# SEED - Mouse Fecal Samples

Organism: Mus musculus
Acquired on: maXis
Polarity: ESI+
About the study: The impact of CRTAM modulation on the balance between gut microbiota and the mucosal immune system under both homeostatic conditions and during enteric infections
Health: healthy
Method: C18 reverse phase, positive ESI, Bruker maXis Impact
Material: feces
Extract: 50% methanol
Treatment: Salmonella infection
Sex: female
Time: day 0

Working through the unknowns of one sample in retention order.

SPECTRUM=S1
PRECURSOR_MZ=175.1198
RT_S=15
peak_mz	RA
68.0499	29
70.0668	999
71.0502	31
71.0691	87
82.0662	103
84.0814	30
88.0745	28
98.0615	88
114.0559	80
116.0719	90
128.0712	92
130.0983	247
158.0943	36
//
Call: Likely Arginine, NC(N)=NCCCC(N)C(=O)O (C6H14N4O2, [M+H]+). Much of the strong signal is not assigned to this ion.

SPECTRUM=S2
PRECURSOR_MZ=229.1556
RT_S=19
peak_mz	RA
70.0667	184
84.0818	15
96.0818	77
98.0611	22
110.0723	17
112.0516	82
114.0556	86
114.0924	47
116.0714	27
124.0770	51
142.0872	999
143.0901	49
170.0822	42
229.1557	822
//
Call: [M]+ of C11H21N2O3; best candidate, uncertain: Tmap, CC(C(=O)N1CCCC1C(=O)[O-])[N+](C)(C)C. Confidence 0.68.
Chance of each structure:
  Tmap, CC(C(=O)N1CCCC1C(=O)[O-])[N+](C)(C)C as [M]+: 68%
  C[N+](C)(C)CCC(=O)N1CCCC1C(=O)O as [M]+ (in silico): 3%
  not listed: 29%
Assigned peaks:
  229.1557 C11H21N2O3+ (precursor)
  170.0822 C8H12NO3+ (loss of C3H9N)
  142.0872 C7H12NO2+ (loss of C4H9NO)
  124.0770 C7H10NO+
  114.0924 C6H12NO+
  114.0556 C5H8NO2+
  96.0818 C6H10N+
  70.0667 C4H8N+

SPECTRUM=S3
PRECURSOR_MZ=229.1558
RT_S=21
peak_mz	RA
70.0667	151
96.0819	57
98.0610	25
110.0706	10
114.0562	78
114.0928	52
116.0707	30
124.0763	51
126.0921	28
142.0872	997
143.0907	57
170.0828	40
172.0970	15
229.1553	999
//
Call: [M]+ of C11H21N2O3; best candidate, uncertain: Tmap, CC(C(=O)N1CCCC1C(=O)[O-])[N+](C)(C)C. Confidence 0.69.
Chance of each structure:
  Tmap, CC(C(=O)N1CCCC1C(=O)[O-])[N+](C)(C)C as [M]+: 69%
  C[N+](C)(C)CCC(=O)N1CCCC1C(=O)O as [M]+ (in silico): 3%
  not listed: 28%
Assigned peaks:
  229.1553 C11H21N2O3+ (precursor)
  170.0828 C8H12NO3+ (loss of C3H9N)
  142.0872 C7H12NO2+ (loss of C4H9NO)
  124.0763 C7H10NO+
  114.0928 C6H12NO+
  114.0562 C5H8NO2+
  96.0819 C6H10N+
  70.0667 C4H8N+

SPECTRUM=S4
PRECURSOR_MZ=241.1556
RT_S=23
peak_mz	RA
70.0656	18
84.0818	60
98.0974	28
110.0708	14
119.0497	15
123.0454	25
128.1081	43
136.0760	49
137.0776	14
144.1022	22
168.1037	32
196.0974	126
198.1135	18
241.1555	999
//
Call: Ion C12H21N2O3+, likely [M+H]+ of C12H20N2O3; structure open. Confidence 0.72.
Assigned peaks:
  241.1555 C12H21N2O3+ (precursor)
  198.1135 C10H16NO3+ (loss of C2H5N)
  196.0974 C10H14NO3+ (loss of C2H7N)
  168.1037 C9H14NO2+ (loss of C3H7NO)
  144.1022 C7H14NO2+ (loss of C5H7NO)
  136.0760 C8H10NO+
  128.1081 C7H14NO+
  123.0454 C7H7O2+
  119.0497 C8H7O+
  98.0974 C6H12N+
  84.0818 C5H10N+
  70.0656 C4H8N+

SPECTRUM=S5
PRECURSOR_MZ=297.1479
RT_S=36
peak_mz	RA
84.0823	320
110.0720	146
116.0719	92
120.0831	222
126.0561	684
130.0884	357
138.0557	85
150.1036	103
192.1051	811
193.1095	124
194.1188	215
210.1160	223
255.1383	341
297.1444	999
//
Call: Ion formula C14H21N2O5+; adduct and structure open. A better scan would help confirm this.

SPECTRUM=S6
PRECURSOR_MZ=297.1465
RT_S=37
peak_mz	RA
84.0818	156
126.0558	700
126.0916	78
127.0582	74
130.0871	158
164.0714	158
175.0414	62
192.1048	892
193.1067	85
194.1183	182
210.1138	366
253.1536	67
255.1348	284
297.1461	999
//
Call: Ion C14H21N2O5+, likely [M+H]+ of C14H20N2O5; structure open. Confidence 0.94.
Chance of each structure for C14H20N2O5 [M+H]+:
  CC(=O)NC(CCCCn1cc(O)c(=O)cc1C)C(=O)O (in silico): 13%
  CC(=O)NC(CCCCn1ccc(=O)c(O)c1C)C(=O)O (in silico): 4%
  CC(=O)NC(CCCCn1c(C)cc(O)cc1=O)C(=O)O (in silico): 3%
  not listed: 80%
Assigned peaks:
  297.1461 C14H21N2O5+ (precursor)
  255.1348 C12H19N2O4+ (loss of C2H2O)
  210.1138 C11H16NO3+ (loss of C3H5NO2)
  194.1183 C11H16NO2+
  164.0714 C9H10NO2+
  130.0871 C6H12NO2+
  126.0916 C7H12NO+
  126.0558 C6H8NO2+
  84.0818 C5H10N+

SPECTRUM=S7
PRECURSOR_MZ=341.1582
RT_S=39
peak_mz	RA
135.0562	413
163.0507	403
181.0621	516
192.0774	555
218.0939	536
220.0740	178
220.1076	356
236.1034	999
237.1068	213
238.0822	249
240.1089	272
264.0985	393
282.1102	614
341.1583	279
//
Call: No confident match or formula.

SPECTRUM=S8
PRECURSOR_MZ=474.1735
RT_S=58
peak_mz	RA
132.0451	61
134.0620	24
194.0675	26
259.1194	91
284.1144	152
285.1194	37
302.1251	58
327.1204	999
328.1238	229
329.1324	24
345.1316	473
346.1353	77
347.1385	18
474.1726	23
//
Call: Likely Folinic acid, Nc1nc(=O)c2c([nH]1)NCC(CNc1ccc(C(=O)NC(CCC(=O)O)C(=O)O)cc1)N2C=O (C20H23N7O7, [M+H]+). Confidence 0.74.
Chance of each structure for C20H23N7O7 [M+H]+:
  Folinic acid, Nc1nc(=O)c2c([nH]1)NCC(CNc1ccc(C(=O)NC(CCC(=O)O)C(=O)O)cc1)N2C=O: 74%
  CN1C(=O)c2nc(N)nc(=O)n2CC1CNc1ccc(C(=O)NC(CCC(=O)O)C(=O)O)cc1: 5%
  10-Formyltetrahydrofolate, Nc1nc2c(c(=O)[nH]1)NC(CN(C=O)c1ccc(C(=O)NC(CCC(=O)O)C(=O)O)cc1)CN2: 3%
  not listed: 18%
Assigned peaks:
  474.1726 C20H24N7O7+ (precursor)
  345.1316 C15H17N6O4+
  132.0451 C8H6NO+

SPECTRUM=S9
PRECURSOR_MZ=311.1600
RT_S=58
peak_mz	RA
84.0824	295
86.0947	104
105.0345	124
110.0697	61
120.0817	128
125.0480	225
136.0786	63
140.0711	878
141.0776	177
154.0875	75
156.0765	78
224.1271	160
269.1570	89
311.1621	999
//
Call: Best ion formula, uncertain: C15H23N2O5+. The call may need more than this one scan. Confidence 0.59.
Assigned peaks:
  311.1621 C15H23N2O5+ (precursor)
  154.0875 C8H12NO2+
  140.0711 C7H10NO2+
  125.0480 C6H7NO2+•
  120.0817 C8H10N+
  105.0345 C7H5O+
  84.0824 C5H10N+

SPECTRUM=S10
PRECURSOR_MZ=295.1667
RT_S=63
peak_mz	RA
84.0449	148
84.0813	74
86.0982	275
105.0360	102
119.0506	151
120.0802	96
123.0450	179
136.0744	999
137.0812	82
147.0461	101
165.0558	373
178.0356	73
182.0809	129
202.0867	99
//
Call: [M+H]+ of C15H22N2O4; a weak lead is H-Leu-Tyr-OH, CC(C)CC(N)C(=O)NC(Cc1ccc(O)cc1)C(=O)O or something close to it. Confidence 0.55.
Chance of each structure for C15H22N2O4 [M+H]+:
  H-Leu-Tyr-OH, CC(C)CC(N)C(=O)NC(Cc1ccc(O)cc1)C(=O)O: 55%
  Ile-Tyr, CCC(C)C(N)C(=O)NC(Cc1ccc(O)cc1)C(=O)O: 9%
  not listed: 36%
Assigned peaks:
  202.0867 C12H12NO2+ (loss of C3H11NO2)
  165.0558 C9H9O3+
  147.0461 C9H7O2+
  137.0812 C5H13O4+
  123.0450 C7H7O2+
  119.0506 C8H7O+
  86.0982 C5H12N+
  84.0813 C5H10N+
  84.0449 C4H6NO+

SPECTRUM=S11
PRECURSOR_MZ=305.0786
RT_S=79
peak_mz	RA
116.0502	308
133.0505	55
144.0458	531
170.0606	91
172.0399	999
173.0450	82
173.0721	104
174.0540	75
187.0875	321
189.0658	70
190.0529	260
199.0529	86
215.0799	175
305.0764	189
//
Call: [M+H]+ of C14H12N2O6; a weak lead is 2-(2-oxo-1,2-dihydroquinoline-4-carboxamido)succinic acid, O=C(O)CC(NC(=O)c1cc(O)nc2ccccc12)C(=O)O or something close to it. Confidence 0.50.
Chance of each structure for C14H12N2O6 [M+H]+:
  2-(2-oxo-1,2-dihydroquinoline-4-carboxamido)succinic acid, O=C(O)CC(NC(=O)c1cc(O)nc2ccccc12)C(=O)O: 30%
  not listed: 70%
Assigned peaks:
  305.0764 C14H13N2O6+ (precursor)
  199.0529 C11H7N2O2+
  189.0658 C10H9N2O2+
  187.0875 C11H11N2O+
  173.0721 C10H9N2O+
  172.0399 C10H6NO2+
  170.0606 C11H8NO+
  144.0458 C9H6NO+
  116.0502 C8H6N+

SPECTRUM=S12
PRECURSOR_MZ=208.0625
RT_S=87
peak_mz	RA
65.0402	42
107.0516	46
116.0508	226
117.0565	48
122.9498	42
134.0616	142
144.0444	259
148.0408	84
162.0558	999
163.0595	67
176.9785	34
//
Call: Ion C10H10NO4+, likely [M+H]+ of C10H9NO4; structure open. A better scan would help confirm this. Confidence 0.85.
Chance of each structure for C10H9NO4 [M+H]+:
  2-(7-hydroxy-2-oxo-1,3-dihydroindol-3-yl)acetic acid, O=C(O)CC1C(=O)Nc2c(O)cccc21: 11%
  2-(6-hydroxy-2-oxo-1,3-dihydroindol-3-yl)acetic acid, O=C(O)CC1C(=O)Nc2cc(O)ccc21: 4%
  not listed: 85%
Assigned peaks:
  162.0558 C9H8NO2+ (loss of CH2O2)
  148.0408 C8H6NO2+ (loss of C2H4O2)
  144.0444 C9H6NO+ (loss of CH2O2 + H2O)
  134.0616 C8H8NO+ (loss of C2H2O3)
  116.0508 C8H6N+ (loss of C2H4O4)
  65.0402 C5H5+

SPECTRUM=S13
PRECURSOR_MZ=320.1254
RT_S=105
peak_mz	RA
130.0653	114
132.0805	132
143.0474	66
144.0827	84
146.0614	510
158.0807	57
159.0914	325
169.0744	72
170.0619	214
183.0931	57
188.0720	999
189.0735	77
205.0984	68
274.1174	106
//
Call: [M+H]+ of C15H17N3O5; a weak lead is NC(CC(=O)NC(Cc1c[nH]c2ccccc12)C(=O)O)C(=O)O or something close to it. Likely class: Carboxylic acids and derivatives. Confidence 0.52.
Chance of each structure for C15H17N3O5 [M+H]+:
  NC(CC(=O)NC(Cc1c[nH]c2ccccc12)C(=O)O)C(=O)O: 40%
  aspartyltryptophan, NC(CC(=O)O)C(=O)NC(Cc1c[nH]c2ccccc12)C(=O)O: 21%
  not listed: 39%
Assigned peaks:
  205.0984 C11H13N2O2+
  188.0720 C11H10NO2+
  183.0931 C12H11N2+
  170.0619 C11H8NO+
  146.0614 C9H8NO+
  144.0827 C10H10N+
  132.0805 C9H10N+
  130.0653 C9H8N+

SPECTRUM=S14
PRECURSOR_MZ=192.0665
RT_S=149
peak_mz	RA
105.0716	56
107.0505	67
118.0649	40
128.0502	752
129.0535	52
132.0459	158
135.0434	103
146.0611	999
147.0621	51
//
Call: Likely (2-oxo-2,3-dihydro-1H-indol-3-yl)acetic acid, O=C(O)CC1C(O)=Nc2ccccc21 (C10H9NO3, [M+H]+). Confidence 0.88.
Chance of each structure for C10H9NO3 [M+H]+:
  (2-oxo-2,3-dihydro-1H-indol-3-yl)acetic acid, O=C(O)CC1C(O)=Nc2ccccc21: 88%
  not listed: 12%
Assigned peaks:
  146.0611 C9H8NO+ (loss of CH2O2)
  132.0459 C8H6NO+ (loss of C2H4O2)
  128.0502 C9H6N+ (loss of CH2O2 + H2O)
  107.0505 C7H7O+ (loss of C3H3NO2)
  105.0716 C8H9+ (loss of C2HNO3)

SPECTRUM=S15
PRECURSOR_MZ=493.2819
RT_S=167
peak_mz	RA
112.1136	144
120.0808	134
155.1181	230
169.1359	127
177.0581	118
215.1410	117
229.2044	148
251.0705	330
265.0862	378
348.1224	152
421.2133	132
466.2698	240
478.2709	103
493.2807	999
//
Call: Ion C28H37N4O4+, likely [M+H]+ of C28H36N4O4; structure open. A better scan would help confirm this. Confidence 0.76.
Chance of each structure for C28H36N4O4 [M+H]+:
  O=C1C2c3cc(ccc3OC2c2ccc(O)cc2)C2CC(O)=NCCCN1CCCCNCCCN2: 25%
  O=C1CC2NCCCNCCCCN(CCCN1)C(=O)C=Cc1ccc(O)c(c1)Oc1ccc2cc1: 9%
  O=C1CC2NCCCNCCCCN(CCCN1)C(=O)C1c3c(cccc32)OC1c1ccc(O)cc1: 8%
  O=C1CC2NCCCCNCCCN(CCCN1)C(=O)C1c3cc2ccc3OC1c1ccc(O)cc1: 4%
  not listed: 54%
Assigned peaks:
  493.2807 C28H37N4O4+ (precursor)
  466.2698 C27H36N3O4+ (loss of HCN)
  421.2133 C25H29N2O4+ (loss of C3H8N2)
  348.1224 C19H16N4O3+•
  229.2044 C11H25N4O+
  215.1410 C10H19N2O3+
  177.0581 C13H7N+•
  169.1359 C9H17N2O+
  155.1181 C8H15N2O+
  120.0808 C8H10N+
  112.1136 C7H14N+

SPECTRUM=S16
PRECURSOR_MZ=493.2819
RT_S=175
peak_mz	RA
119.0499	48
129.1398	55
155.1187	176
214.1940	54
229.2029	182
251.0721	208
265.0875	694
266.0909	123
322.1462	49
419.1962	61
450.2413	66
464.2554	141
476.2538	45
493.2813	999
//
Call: [M+H]+ of C28H36N4O4; a weak lead is O=C1C2c3cc(ccc3OC2c2ccc(O)cc2)C2CC(O)=NCCCN1CCCCNCCCN2 or something close to it. Confidence 0.51.
Chance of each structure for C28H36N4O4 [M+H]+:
  O=C1C2c3cc(ccc3OC2c2ccc(O)cc2)C2CC(O)=NCCCN1CCCCNCCCN2: 35%
  O=C1CC2NCCCNCCCCN(CCCN1)C(=O)C=Cc1ccc(O)c(c1)Oc1ccc2cc1: 12%
  O=C1CC2NCCCNCCCCN(CCCN1)C(=O)C1c3c(cccc32)OC1c1ccc(O)cc1: 11%
  O=C1CC2NCCCCNCCCN(CCCN1)C(=O)C1c3cc2ccc3OC1c1ccc(O)cc1: 6%
  not listed: 36%
Assigned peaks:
  493.2813 C28H37N4O4+ (precursor)
  464.2554 C27H34N3O4+ (loss of CH3N)
  450.2413 C26H32N3O4+ (loss of C2H5N)
  322.1462 C20H20NO3+
  265.0875 C17H13O3+
  251.0721 C16H11O3+
  229.2029 C11H25N4O+
  155.1187 C8H15N2O+
  129.1398 C7H17N2+
  119.0499 C8H7O+

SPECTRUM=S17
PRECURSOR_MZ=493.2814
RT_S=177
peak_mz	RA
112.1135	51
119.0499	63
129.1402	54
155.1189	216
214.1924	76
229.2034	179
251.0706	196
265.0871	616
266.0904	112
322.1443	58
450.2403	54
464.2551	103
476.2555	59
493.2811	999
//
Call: [M+H]+ of C28H36N4O4; a weak lead is O=C1C2c3cc(ccc3OC2c2ccc(O)cc2)C2CC(O)=NCCCN1CCCCNCCCN2 or something close to it. Confidence 0.51.
Chance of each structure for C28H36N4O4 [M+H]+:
  O=C1C2c3cc(ccc3OC2c2ccc(O)cc2)C2CC(O)=NCCCN1CCCCNCCCN2: 35%
  O=C1CC2NCCCNCCCCN(CCCN1)C(=O)C=Cc1ccc(O)c(c1)Oc1ccc2cc1: 12%
  O=C1CC2NCCCNCCCCN(CCCN1)C(=O)C1c3c(cccc32)OC1c1ccc(O)cc1: 11%
  O=C1CC2NCCCCNCCCN(CCCN1)C(=O)C1c3cc2ccc3OC1c1ccc(O)cc1: 6%
  not listed: 36%
Assigned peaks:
  493.2811 C28H37N4O4+ (precursor)
  476.2555 C28H34N3O4+ (loss of NH3)
  464.2551 C27H34N3O4+ (loss of CH3N)
  450.2403 C26H32N3O4+ (loss of C2H5N)
  265.0871 C17H13O3+
  229.2034 C11H25N4O+
  214.1924 C11H24N3O+
  155.1189 C8H15N2O+
  129.1402 C7H17N2+
  119.0499 C8H7O+
  112.1135 C7H14N+

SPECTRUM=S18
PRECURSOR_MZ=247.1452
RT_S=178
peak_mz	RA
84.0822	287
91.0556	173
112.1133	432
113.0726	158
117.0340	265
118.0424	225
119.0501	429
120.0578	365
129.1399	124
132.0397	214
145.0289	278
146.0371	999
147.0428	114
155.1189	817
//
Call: Tentative formulas, best first: C14H19N2O2+ (score 0.78, explains 83%). Assuming C14H19N2O2+: assigned ions: 155.1189 C8H15N2O+, 145.0289 C9H5O2+, 119.0501 C8H7O+, 117.0340 C8H5O+, 113.0726 C5H9N2O+, 112.1133 C7H14N+, 91.0556 C7H7+, 84.0822 C5H10N+.

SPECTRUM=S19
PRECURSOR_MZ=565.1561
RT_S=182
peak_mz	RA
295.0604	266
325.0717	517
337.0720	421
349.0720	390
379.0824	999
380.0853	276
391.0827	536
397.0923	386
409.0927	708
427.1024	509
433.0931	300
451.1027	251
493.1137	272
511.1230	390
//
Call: Ion formula C26H29O14+; adduct and structure open. Confidence 1.00.
Assigned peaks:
  493.1137 C26H21O10+ (loss of H8O4)
  451.1027 C24H19O9+
  433.0931 C24H17O8+
  427.1024 C22H19O9+
  397.0923 C21H17O8+
  337.0720 C19H13O6+
  325.0717 C18H13O6+
  295.0604 C17H11O5+

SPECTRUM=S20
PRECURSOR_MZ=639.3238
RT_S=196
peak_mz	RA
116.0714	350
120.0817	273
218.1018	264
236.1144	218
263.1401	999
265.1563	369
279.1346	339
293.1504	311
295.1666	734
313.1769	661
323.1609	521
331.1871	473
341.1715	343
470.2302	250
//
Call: Best ion formula, uncertain: C30H47N4O11+. Confidence 0.64.
Chance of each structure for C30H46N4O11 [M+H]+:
  CC(C)CC(NC(=O)C(NCC(=O)C(O)C(O)C(O)CO)C(C)O)C(=O)NC(Cc1ccccc1)C(=O)N1CCCC1C(=O)O (in silico): 14%
  not listed: 86%
Assigned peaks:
  331.1871 C15H27N2O6+
  323.1609 C16H23N2O5+
  313.1769 C15H25N2O5+
  295.1666 C15H23N2O4+
  293.1504 C15H21N2O4+
  279.1346 C14H19N2O4+
  265.1563 C14H21N2O3+
  263.1401 C14H19N2O3+
  236.1144 C9H18NO6+
  120.0817 C8H10N+
  116.0714 C5H10NO2+

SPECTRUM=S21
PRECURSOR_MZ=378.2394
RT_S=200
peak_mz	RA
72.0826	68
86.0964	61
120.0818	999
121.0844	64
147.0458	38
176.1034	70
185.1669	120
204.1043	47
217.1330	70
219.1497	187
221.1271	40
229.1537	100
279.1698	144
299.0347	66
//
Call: Ion C20H32N3O4+, likely [M+H]+ of C20H31N3O4; structure open. Confidence 0.97.
Chance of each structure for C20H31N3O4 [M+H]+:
  Phe-Val-Ile, CCC(C)C(NC(=O)C(NC(=O)C(N)Cc1ccccc1)C(C)C)C(=O)O: 5%
  Phe-Leu-Val, CC(C)CC(NC(=O)C(N)Cc1ccccc1)C(=O)NC(C(=O)O)C(C)C: 5%
  Phe-Ile-Val, CCC(C)C(NC(=O)C(N)Cc1ccccc1)C(=O)NC(C(=O)O)C(C)C: 4%
  not listed: 86%
Assigned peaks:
  219.1497 C13H19N2O+
  204.1043 C12H14NO2+
  185.1669 C10H21N2O+
  176.1034 C6H14N3O3+
  120.0818 C8H10N+
  86.0964 C5H12N+

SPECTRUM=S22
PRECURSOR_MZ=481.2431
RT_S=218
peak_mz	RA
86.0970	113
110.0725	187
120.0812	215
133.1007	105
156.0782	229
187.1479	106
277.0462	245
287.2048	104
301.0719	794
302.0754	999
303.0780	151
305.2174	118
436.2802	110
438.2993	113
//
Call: By mass alone: 120.0812 C8H10N+, 86.0970 C5H12N+. Commonly read as 120.0812 (phenylalanine immonium), though other structures fit.

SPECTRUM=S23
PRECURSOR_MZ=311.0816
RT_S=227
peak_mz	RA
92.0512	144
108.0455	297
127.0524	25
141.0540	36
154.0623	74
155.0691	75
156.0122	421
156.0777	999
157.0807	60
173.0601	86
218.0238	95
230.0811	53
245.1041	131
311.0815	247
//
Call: Likely Sulfadimethoxine, COc1cc(NS(=O)(=O)c2ccc(N)cc2)nc(OC)n1 (C12H14N4O4S, [M+H]+). Confidence 0.79.
Chance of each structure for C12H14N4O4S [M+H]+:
  Sulfadimethoxine, COc1cc(NS(=O)(=O)c2ccc(N)cc2)nc(OC)n1: 79%
  sulphamoprine, COc1cc(OC)nc(NS(=O)(=O)c2ccc(N)cc2)n1: 9%
  Sulfadoxine, COc1ncnc(NS(=O)(=O)c2ccc(N)cc2)c1OC: 5%
  not listed: 7%
Assigned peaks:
  311.0815 C12H15N4O4S+ (precursor)
  245.1041 C12H13N4O2+ (loss of H2O2S)
  218.0238 C6H8N3O4S+ (loss of C6H7N)
  156.0777 C6H10N3O2+
  156.0122 C6H6NO2S+
  154.0623 C6H8N3O2+
  108.0455 C6H6NO+
  92.0512 C6H6N+

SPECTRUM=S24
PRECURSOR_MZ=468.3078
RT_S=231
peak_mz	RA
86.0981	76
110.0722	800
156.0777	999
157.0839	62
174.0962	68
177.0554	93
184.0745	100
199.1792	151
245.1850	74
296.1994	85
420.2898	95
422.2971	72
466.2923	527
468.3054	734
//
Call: By mass alone: 86.0981 C5H12N+.

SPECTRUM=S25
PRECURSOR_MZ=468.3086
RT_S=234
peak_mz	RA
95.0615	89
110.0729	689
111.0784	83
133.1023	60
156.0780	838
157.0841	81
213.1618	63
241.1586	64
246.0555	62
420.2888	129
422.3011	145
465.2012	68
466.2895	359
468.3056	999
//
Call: By mass alone: 133.1023 C10H13+, 95.0615 C5H7N2+.

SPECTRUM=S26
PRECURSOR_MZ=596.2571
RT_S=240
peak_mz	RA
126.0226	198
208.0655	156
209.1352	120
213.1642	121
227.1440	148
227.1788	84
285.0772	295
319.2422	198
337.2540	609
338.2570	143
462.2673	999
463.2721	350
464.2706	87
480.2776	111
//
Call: [M+H]+ of C26H45NO10S2; a weak lead is 3-Sulfocholyltaurine, CC(CCC(=O)NCCS(=O)(=O)O)C1CCC2C3C(O)CC4CC(OS(=O)(=O)O)CCC4(C)C3CC(O)C12C or something close to it. Confidence 0.52.
Chance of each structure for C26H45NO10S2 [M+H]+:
  3-Sulfocholyltaurine, CC(CCC(=O)NCCS(=O)(=O)O)C1CCC2C3C(O)CC4CC(OS(=O)(=O)O)CCC4(C)C3CC(O)C12C: 40%
  CC(CCC(=O)NCCS(=O)(=O)O)C1CCC2C3C(OS(=O)(=O)O)CC4CC(O)CCC4(C)C3CC(O)C12C: 13%
  CC(CCC(=O)NCCS(=O)(=O)O)C1CCC2C3C(OS(=O)(=O)O)C(O)C4CC(O)CCC4(C)C3CCC12C: 6%
  not listed: 41%
Assigned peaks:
  337.2540 C24H33O+
  319.2422 C24H31+
  227.1440 C16H19O+
  213.1642 C16H21+
  209.1352 C16H17+
  208.0655 C7H14NO4S+
  126.0226 C2H8NO3S+

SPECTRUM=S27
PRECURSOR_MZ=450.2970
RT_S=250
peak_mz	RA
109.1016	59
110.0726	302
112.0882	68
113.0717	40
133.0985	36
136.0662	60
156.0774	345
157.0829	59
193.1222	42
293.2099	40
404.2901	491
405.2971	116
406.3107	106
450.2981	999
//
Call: Ion C24H40N3O5+, likely [M+H]+ of C24H39N3O5; structure open. Confidence 0.77.
Assigned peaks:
  450.2981 C24H40N3O5+ (precursor)
  406.3107 C23H40N3O3+ (loss of CO2)
  293.2099 C13H29N2O5+
  156.0774 C6H10N3O2+
  133.0985 C5H13N2O2+
  113.0717 C5H9N2O+
  112.0882 C5H10N3+
  110.0726 C5H8N3+
  109.1016 C8H13+

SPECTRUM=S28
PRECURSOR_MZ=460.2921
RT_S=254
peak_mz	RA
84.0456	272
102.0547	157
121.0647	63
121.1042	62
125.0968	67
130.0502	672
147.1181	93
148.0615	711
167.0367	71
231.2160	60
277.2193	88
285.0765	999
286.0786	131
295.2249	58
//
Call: Ion C23H42NO8+, likely [M+H]+ of C23H41NO8; structure open. Confidence 0.88.
Chance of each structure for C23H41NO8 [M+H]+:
  O=C(O)CCCCCCCC(O)CCCCCCCCC(=O)NC(CCC(=O)O)C(=O)O (in silico): 13%
  not listed: 87%
Assigned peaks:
  277.2193 C18H29O2+
  148.0615 C5H10NO4+
  147.1181 C11H15+
  130.0502 C5H8NO3+
  125.0968 C8H13O+
  121.0647 C8H9O+
  102.0547 C4H8NO2+
  84.0456 C4H6NO+

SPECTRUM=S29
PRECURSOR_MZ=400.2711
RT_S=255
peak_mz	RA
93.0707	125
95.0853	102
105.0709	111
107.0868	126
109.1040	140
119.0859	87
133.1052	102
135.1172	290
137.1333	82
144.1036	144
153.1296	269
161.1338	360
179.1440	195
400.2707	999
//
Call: Ion C21H38NO6+, likely [M+H]+ of C21H37NO6; structure open. Confidence 0.82.
Assigned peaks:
  400.2707 C21H38NO6+ (precursor)
  179.1440 C12H19O+
  161.1338 C12H17+
  153.1296 C10H17O+
  144.1036 C7H14NO2+
  137.1333 C10H17+
  135.1172 C10H15+
  119.0859 C9H11+
  107.0868 C8H11+
  105.0709 C8H9+
  95.0853 C7H11+
  93.0707 C7H9+
